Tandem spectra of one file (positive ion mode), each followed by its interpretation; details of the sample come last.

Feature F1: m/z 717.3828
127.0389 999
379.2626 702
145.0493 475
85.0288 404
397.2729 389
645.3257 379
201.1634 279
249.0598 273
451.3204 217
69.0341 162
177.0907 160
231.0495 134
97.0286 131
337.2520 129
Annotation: Formula candidates: C39H57O12+ (score 0.65, explains 97%); C37H58NaO12+ (score 0.27, explains 100%). Top candidate: [M+H]+ of C39H56O12. Assuming C39H57O12+: main product ions: 645.3257 C35H49O11+, 451.3204 C30H43O3+, 397.2729 C26H37O3+, 379.2626 C26H35O2+, 337.2520 C24H33O+, 249.0598 C9H13O8+, 231.0495 C9H11O7+, 201.1634 C15H21+, 177.0907 C11H13O2+, 145.0493 C6H9O4+, 127.0389 C6H7O3+, 97.0286 C5H5O2+, 85.0288 C4H5O2+, 69.0341 C4H5O+. Eluted at 6.5 min.

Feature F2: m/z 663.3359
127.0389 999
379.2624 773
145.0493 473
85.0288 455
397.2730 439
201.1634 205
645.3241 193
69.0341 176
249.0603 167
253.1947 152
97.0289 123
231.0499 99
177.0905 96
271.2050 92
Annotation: Best ion formula, uncertain: C35H51O12+. Eluted at 6.6 min.
Peak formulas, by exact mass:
m/z 397.2730 C26H37O3+
m/z 379.2624 C26H35O2+
m/z 271.2050 C19H27O+
m/z 253.1947 C19H25+
m/z 249.0603 C9H13O8+
m/z 231.0499 C9H11O7+
m/z 201.1634 C15H21+
m/z 177.0905 C11H13O2+
m/z 145.0493 C6H9O4+
m/z 127.0389 C6H7O3+
m/z 97.0289 C5H5O2+
m/z 85.0288 C4H5O2+
m/z 69.0341 C4H5O+

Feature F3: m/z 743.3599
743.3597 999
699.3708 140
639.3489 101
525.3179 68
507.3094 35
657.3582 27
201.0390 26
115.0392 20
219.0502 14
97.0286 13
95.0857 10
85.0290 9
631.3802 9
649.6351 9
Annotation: C38H56NaO13+; most likely C38H56O13 as [M+Na]+. No structure assigned. Eluted at 6.6 min.
Peak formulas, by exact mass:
m/z 743.3597 precursor
m/z 699.3708 C37H56NaO11+ (loss of CO2)
m/z 657.3582 C35H54NaO10+ (loss of C3H2O3)
m/z 639.3489 C35H52NaO9+
m/z 525.3179 C30H46NaO6+
m/z 219.0502 C8H11O7+
m/z 201.0390 C8H9O6+
m/z 115.0392 C5H7O3+
m/z 97.0286 C5H5O2+
m/z 95.0857 C7H11+
m/z 85.0290 C4H5O2+

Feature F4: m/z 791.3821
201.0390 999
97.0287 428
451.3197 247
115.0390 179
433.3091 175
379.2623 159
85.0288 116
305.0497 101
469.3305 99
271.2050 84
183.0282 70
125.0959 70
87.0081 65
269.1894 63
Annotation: Low-mass fragments fit 115.0390 C5H7O3+, 97.0287 C5H5O2+, 87.0081 C3H3O3+, 85.0288 C4H5O2+. Eluted at 6.6 min.

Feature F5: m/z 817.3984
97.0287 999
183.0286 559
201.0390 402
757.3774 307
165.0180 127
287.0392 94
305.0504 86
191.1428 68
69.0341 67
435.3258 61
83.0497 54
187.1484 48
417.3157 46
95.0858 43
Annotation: Mass differences fit C2H4O2 to 757.3774. Low-mass fragments fit 97.0287 C5H5O2+, 83.0497 C5H7O+, 69.0341 C4H5O+. Eluted at 6.7 min.

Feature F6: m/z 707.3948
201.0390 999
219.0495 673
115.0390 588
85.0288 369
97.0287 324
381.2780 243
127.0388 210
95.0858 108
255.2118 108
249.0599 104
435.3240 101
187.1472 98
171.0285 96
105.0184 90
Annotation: C38H59O12+; most likely C38H58O12 as [M+H]+. No structure assigned. Likely class: Steroids and steroid derivatives. Eluted at 6.8 min.
Ranked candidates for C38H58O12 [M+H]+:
0.09 CC1C2OC(C)(C)C(O)C2(O)OC2CC3(C)C4CCC5C(C)(C)C(OC6OCC(O)C(O)C6OC(=O)CC(=O)O)CCC56CC46CCC3(C)C21
0.07 CC1CC2OC3(OC2C(C)(C)O)C1C1(C)CCC24CC25CCC(OC2OCC(O)C(O)C2OC(=O)CC(=O)O)C(C)(C)C5CCC4C1(C)C3O (in silico)
0.84 other
Peak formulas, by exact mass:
m/z 435.3240 C30H43O2+
m/z 381.2780 C26H37O2+
m/z 255.2118 C19H27+
m/z 249.0599 C9H13O8+
m/z 219.0495 C8H11O7+
m/z 201.0390 C8H9O6+
m/z 171.0285 C7H7O5+
m/z 127.0388 C6H7O3+
m/z 115.0390 C5H7O3+
m/z 105.0184 C3H5O4+
m/z 97.0287 C5H5O2+
m/z 95.0858 C7H11+
m/z 85.0288 C4H5O2+

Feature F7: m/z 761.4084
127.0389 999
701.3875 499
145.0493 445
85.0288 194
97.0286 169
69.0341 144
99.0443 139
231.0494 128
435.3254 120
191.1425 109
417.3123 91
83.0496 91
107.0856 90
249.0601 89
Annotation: Mass differences fit C2H4O2 to 701.3875. Low-mass fragments fit 107.0856 C8H11+, 99.0443 C5H7O2+, 97.0286 C5H5O2+, 85.0288 C4H5O2+, 83.0496 C5H7O+, 69.0341 C4H5O+. Eluted at 6.8 min.

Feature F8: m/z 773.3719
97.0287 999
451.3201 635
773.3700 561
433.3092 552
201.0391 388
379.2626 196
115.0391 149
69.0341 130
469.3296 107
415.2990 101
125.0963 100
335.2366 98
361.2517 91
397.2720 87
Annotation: Best ion formula, uncertain: C39H58NaO14+. Another ion of the same compound would help confirm this. Eluted at 6.8 min.
Peak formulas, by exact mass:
m/z 773.3700 precursor
m/z 397.2720 C24H38NaO3+
m/z 201.0391 C8H9O6+
m/z 125.0963 C8H13O+
m/z 115.0391 C5H7O3+
m/z 97.0287 C5H5O2+
m/z 69.0341 C4H5O+

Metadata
Sample origin: Actaea racemosa
MS platform: Orbitrap Fusion
Sample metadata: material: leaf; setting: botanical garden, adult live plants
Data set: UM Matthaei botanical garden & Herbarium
Keywords: Plant peptides
